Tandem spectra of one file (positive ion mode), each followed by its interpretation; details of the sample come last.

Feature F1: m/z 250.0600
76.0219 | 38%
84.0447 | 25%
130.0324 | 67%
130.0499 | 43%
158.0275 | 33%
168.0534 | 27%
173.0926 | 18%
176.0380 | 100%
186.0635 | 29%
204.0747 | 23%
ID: Low-mass fragments fit 173.0926 C7H13N2O3+, 130.0499 C5H8NO3+, 84.0447 C4H6NO+. Observed at 1.1 min.

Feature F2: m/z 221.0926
130.0654 | 31% (C9H8N+ (loss of C2H5NO3))
132.0447 | 9% (C8H6NO+ (loss of C3H7NO2))
157.0764 | 31% (C10H9N2+ (loss of CH2O2 + H2O))
158.0604 | 50% (C10H8NO+ (loss of CH5NO2))
162.0560 | 4%
175.0870 | 100% (C10H11N2O+ (loss of CH2O2))
176.0715 | 3%
203.0822 | 30% (C11H11N2O2+ (loss of H2O))
204.0656 | 9% (C11H10NO3+ (loss of NH3))
221.0936 | 34% (C11H13N2O3+ precursor)
ID: Tentatively Oxindolylalanine, NC(CC1C(=O)Nc2ccccc21)C(=O)O (C11H12N2O3, [M+H]+). Class: Indoles and derivatives. Observed at 1.1 min.
Structure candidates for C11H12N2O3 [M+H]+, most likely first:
- Oxindolylalanine, NC(CC1C(=O)Nc2ccccc21)C(=O)O 0.63
- O=C(O)C1CC2c3ccccc3NOC2N1 0.04
- 2-(3-amino-2-oxo-3,4-dihydro-1H-quinolin-4-yl)acetic acid, NC1C(=O)Nc2ccccc2C1CC(=O)O 0.04
- O=C(O)C1CC2(O)c3ccccc3NC2N1 0.03
- something else 0.26

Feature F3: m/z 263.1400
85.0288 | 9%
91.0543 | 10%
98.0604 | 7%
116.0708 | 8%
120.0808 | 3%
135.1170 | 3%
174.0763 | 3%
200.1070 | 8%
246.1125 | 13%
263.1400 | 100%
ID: Ranked ion formulas (unconfirmed): C14H19N2O3+, score 0.81. If C14H19N2O3+: assigned ions: 246.1125 C14H16NO3+, 200.1070 C13H14NO+, 135.1170 C10H15+, 120.0808 C8H10N+, 116.0708 C5H10NO2+, 98.0604 C5H8NO+, 91.0543 C7H7+, 85.0288 C4H5O2+. Precursor loses NH3 to 246.1125. Observed at 1.1 min.

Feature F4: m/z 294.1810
84.0811 | 100% (C5H10N+)
101.1075 | 5% (C5H13N2+)
120.0809 | 3%
129.1025 | 28% (C6H13N2O+)
130.0867 | 5% (C6H12NO2+)
147.1131 | 9% (C6H15N2O2+)
277.1547 | 11% (C15H21N2O3+ (loss of NH3))
294.1799 | 20% (C15H24N3O3+ precursor)
ID: [M+H]+ of C15H23N3O3; a weak lead is Lysylphenylalanine, NCCCCC(N)C(=O)NC(Cc1ccccc1)C(=O)O or something close to it. Class: Carboxylic acids and derivatives. Observed at 1.1 min.
Structure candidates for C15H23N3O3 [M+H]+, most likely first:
- Lysylphenylalanine, NCCCCC(N)C(=O)NC(Cc1ccccc1)C(=O)O 0.59
- phenylalanyllysine, NCCCCC(NC(=O)C(N)Cc1ccccc1)C(=O)O 0.06
- something else 0.35

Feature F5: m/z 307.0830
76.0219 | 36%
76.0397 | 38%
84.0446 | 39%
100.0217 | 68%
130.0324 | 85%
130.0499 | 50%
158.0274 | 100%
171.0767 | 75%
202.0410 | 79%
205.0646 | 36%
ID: Low-mass fragments fit 84.0446 C4H6NO+, 76.0397 C2H6NO2+. Observed at 1.1 min.

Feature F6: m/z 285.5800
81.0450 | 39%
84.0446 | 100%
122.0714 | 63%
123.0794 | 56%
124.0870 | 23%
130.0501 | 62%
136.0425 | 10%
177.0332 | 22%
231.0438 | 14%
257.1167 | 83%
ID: Low-mass fragments fit 84.0446 C4H6NO+, 81.0450 C4H5N2+. Observed at 1.2 min.

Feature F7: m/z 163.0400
80.9453 | 9%
81.0338 | 27% (C5H5O+ (loss of CH6O2S))
99.0442 | 61% (C5H7O2+ (loss of CH4OS))
101.0420 | 7% (C5H9S+ (loss of CH2O3))
116.9663 | 29%
117.0370 | 98% (C5H9OS+ (loss of CH2O2))
122.0714 | 9%
139.9823 | 53%
145.0320 | 9% (C6H9O2S+ (loss of H2O))
163.0424 | 100% (C6H11O3S+ precursor)
ID: C6H11O3S+; most likely C6H10O3S as [M+H]+. No structure assigned. Observed at 1.2 min.

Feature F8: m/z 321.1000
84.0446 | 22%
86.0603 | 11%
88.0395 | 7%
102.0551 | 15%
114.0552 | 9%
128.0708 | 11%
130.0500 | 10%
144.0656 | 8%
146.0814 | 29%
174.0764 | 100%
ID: Ranked ion formulas (unconfirmed): C14H14FN4O4+, score 0.22. Low-mass fragments fit 130.0500 C5H8NO3+, 128.0708 C6H10NO2+, 114.0552 C5H8NO2+, 102.0551 C4H8NO2+, 88.0395 C3H6NO2+, 86.0603 C4H8NO+, 84.0446 C4H6NO+. Observed at 1.2 min.

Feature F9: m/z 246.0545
95.0605 | 19% (C5H7N2+)
97.0761 | 4% (C5H9N2+)
109.0762 | 4% (C6H9N2+)
111.0555 | 12% (C5H7N2O+)
135.0790 | 3%
138.1027 | 26% (C7H12N3+)
143.1178 | 4%
152.0820 | 6% (C7H10N3O+ (loss of CH2O3S))
200.0491 | 54% (C7H10N3O2S+ (loss of CH2O2))
246.0546 | 100% (C8H12N3O4S+ precursor)
ID: Tentative composition C8H12N3O4S+. This scan alone may not settle the call. Observed at 1.3 min.

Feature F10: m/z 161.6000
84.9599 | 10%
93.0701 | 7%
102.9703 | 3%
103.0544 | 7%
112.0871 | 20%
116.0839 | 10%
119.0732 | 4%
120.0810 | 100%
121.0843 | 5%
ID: Unassigned. Observed at 1.3 min.

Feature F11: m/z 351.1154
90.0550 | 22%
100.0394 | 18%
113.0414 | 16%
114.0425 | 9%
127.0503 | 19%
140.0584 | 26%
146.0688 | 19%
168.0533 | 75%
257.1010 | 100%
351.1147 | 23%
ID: Low-mass fragments fit 127.0503 C5H7N2O2+, 100.0394 C4H6NO2+, 90.0550 C3H8NO2+. Observed at 1.5 min.

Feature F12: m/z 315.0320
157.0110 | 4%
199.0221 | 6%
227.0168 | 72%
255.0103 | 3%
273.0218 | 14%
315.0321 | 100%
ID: Ranked ion formulas (unconfirmed): C16H11O5S+, score 0.31. Precursor loses C2H2O to 273.0218. Observed at 1.6 min.

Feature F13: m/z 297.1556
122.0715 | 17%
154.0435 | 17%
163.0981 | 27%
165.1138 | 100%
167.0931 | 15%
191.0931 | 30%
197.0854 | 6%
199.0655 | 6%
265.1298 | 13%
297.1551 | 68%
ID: Ranked ion formulas (unconfirmed): C13H21N4O4+, score 0.40. Precursor loses CH4O to 265.1298, C5H8O4 to 165.1138. Low-mass fragments fit 167.0931 C7H11N4O+, 165.1138 C8H13N4+, 163.0981 C8H11N4+, 122.0715 C6H8N3+. Observed at 1.6 min.

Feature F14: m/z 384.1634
203.0677 | 48% (C10H12NaO3+)
220.0946 | 100% (C10H15NNaO3+)
252.1208 | 23% (C11H19NNaO4+)
320.1103 | 8%
352.1375 | 8% (C15H23NNaO7+ (loss of CH4O))
384.1651 | 13% (C16H27NNaO8+ precursor)
ID: Tentative composition C16H27NNaO8+. This ion alone may not settle the call. Observed at 1.6 min.

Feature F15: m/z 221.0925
130.0653 | 18% (C9H8N+ (loss of C2H5NO3))
132.0445 | 8% (C8H6NO+ (loss of C3H7NO2))
157.0763 | 9% (C10H9N2+ (loss of CH2O2 + H2O))
158.0603 | 34% (C10H8NO+ (loss of CH5NO2))
175.0868 | 100% (C10H11N2O+ (loss of CH2O2))
204.0658 | 3%
221.0926 | 25% (C11H13N2O3+ precursor)
ID: Tentatively Oxindolylalanine, NC(CC1C(=O)Nc2ccccc21)C(=O)O (C11H12N2O3, [M+H]+). Class: Indoles and derivatives. Observed at 1.6 min.
Structure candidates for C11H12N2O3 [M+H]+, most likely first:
- Oxindolylalanine, NC(CC1C(=O)Nc2ccccc21)C(=O)O 0.64
- O=C(O)C1CC2c3ccccc3NOC2N1 0.04
- 2-(3-amino-2-oxo-3,4-dihydro-1H-quinolin-4-yl)acetic acid, NC1C(=O)Nc2ccccc2C1CC(=O)O 0.04
- O=C(O)C1CC2(O)c3ccccc3NC2N1 0.03
- something else 0.25

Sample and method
Organism: Pseudo-nitzschia galaxiae
Instrument: Q-Exactive
Preparation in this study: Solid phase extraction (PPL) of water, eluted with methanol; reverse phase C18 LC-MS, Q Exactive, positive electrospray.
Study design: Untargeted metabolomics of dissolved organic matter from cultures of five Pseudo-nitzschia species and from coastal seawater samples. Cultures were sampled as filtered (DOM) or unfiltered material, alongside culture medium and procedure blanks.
Extract: unfiltered
Material: culture dissolved organic matter
Data set: Pseudonitzschia Metabolomes
Repository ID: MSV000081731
